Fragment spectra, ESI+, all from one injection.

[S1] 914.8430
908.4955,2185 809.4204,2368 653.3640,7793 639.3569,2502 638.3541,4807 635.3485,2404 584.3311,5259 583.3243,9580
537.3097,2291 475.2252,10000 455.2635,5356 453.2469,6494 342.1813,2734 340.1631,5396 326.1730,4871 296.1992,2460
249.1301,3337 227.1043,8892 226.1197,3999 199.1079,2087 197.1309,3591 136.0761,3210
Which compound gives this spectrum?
Unknown. Elutes at 281 s.

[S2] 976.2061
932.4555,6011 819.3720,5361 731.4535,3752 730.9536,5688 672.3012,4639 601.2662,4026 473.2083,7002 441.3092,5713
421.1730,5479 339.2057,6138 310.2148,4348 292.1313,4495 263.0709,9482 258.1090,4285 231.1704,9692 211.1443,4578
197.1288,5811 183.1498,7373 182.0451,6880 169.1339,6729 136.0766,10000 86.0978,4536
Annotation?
By mass alone: 136.0766 C8H10NO+. Often a marker: 136.0766 (tyrosine immonium); isomers are possible. Elutes at 296 s.

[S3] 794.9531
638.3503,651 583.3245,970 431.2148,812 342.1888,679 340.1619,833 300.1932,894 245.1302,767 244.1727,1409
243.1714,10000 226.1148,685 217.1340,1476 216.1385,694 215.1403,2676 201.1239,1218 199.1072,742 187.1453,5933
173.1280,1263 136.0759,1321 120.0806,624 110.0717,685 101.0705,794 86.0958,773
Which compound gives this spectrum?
By mass alone: 120.0806 C8H10N+, 101.0705 C4H9N2O+, 86.0958 C5H12N+. Elutes at 281 s.

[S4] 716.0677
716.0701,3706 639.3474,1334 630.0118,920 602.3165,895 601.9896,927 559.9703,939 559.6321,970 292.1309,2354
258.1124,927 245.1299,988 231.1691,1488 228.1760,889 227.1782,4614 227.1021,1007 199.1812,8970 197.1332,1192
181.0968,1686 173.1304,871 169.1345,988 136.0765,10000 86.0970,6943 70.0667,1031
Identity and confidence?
By mass alone: 169.1345 C9H17N2O+, 136.0765 C8H10NO+, 86.0970 C5H12N+. Often a marker: 136.0765 (tyrosine immonium), 86.0970 (leucine or isoleucine immonium); isomers are possible. Elutes at 280 s.

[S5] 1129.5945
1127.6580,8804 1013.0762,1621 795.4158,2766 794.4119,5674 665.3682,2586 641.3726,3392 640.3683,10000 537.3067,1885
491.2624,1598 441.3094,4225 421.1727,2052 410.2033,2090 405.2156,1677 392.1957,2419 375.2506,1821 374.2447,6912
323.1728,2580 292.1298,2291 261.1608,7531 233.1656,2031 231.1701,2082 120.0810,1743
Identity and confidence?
By mass alone: 120.0810 C8H10N+. Often a marker: 120.0810 (phenylalanine immonium); isomers are possible. Elutes at 293 s.

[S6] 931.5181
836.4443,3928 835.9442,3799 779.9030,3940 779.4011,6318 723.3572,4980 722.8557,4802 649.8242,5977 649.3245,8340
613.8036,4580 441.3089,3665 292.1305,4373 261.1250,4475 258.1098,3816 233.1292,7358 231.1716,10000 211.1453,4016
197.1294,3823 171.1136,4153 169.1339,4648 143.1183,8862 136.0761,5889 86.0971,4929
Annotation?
By mass alone: 86.0971 C5H12N+. Often a marker: 86.0971 (leucine or isoleucine immonium); isomers are possible. Elutes at 297 s.

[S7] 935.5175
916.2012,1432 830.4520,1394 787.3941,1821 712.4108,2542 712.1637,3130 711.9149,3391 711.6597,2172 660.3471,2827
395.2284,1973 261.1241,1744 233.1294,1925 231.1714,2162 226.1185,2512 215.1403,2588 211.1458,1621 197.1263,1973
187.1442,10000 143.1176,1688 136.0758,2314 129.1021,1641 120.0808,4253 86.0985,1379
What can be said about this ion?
By mass alone: 120.0808 C8H10N+. Often a marker: 120.0808 (phenylalanine immonium); isomers are possible. Elutes at 291 s.

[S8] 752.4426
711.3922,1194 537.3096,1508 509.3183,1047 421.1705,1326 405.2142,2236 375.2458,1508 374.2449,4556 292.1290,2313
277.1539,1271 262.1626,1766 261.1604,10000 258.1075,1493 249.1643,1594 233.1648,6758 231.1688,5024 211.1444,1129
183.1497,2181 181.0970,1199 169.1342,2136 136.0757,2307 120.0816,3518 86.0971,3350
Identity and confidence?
By mass alone: 120.0816 C8H10N+, 86.0971 C5H12N+. Often a marker: 120.0816 (phenylalanine immonium), 86.0971 (leucine or isoleucine immonium); isomers are possible. Elutes at 294 s.

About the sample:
Organism: Mus musculus
Instrument: impact
Study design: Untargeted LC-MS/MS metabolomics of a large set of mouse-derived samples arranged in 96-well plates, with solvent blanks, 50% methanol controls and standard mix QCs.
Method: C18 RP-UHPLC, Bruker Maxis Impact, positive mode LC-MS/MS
Tags: GNPS, Metabolomics, mus musculus
